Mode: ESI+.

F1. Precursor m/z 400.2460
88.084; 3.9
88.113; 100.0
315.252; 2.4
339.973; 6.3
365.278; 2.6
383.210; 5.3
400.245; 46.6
C22H35NNaO4+; most likely C22H35NO4 as [M+Na]+. No structure assigned. This ion alone may not settle the call. (p = 0.77). Observed at 63 s.
Peak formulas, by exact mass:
  88.113 C5H14N+
  400.245 C22H35NNaO4+ (precursor)

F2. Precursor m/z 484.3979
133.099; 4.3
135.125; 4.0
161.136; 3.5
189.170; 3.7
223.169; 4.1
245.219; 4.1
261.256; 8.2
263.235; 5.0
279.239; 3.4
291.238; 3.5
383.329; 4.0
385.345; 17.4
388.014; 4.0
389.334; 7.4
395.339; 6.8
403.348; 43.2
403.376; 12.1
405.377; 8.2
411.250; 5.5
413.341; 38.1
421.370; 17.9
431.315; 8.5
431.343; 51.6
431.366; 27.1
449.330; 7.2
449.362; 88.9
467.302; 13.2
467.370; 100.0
Tentative composition C28H54NO5+. (p = 0.69). Observed at 64 s.
Peak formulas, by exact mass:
  223.169 C14H23O2+
  261.256 C19H33+
  263.235 C18H31O+
  385.345 C27H45O+
  403.376 C24H51O4+
  413.341 C28H45O2+
  421.370 C27H49O3+
  449.362 C28H49O4+
  467.370 C28H51O5+

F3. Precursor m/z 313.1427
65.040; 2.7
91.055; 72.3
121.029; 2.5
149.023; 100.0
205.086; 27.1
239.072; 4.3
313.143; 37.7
[M+H]+ of C19H20O4; probably Benzyl butyl phthalate, CCCCOC(=O)c1ccccc1C(=O)OCc1ccccc1 or a near isomer. Likely class: Benzene and substituted derivatives. (p = 0.81). Observed at 63 s.
Peak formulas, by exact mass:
  91.055 C7H7+
  149.023 C8H5O3+
  205.086 C12H13O3+
  239.072 C15H11O3+
  313.143 C19H21O4+ (precursor)
Possible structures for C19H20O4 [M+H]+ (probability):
  0.45 Benzyl butyl phthalate, CCCCOC(=O)c1ccccc1C(=O)OCc1ccccc1
  0.55 other

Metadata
Species named by the depositors: Homo sapiens
Study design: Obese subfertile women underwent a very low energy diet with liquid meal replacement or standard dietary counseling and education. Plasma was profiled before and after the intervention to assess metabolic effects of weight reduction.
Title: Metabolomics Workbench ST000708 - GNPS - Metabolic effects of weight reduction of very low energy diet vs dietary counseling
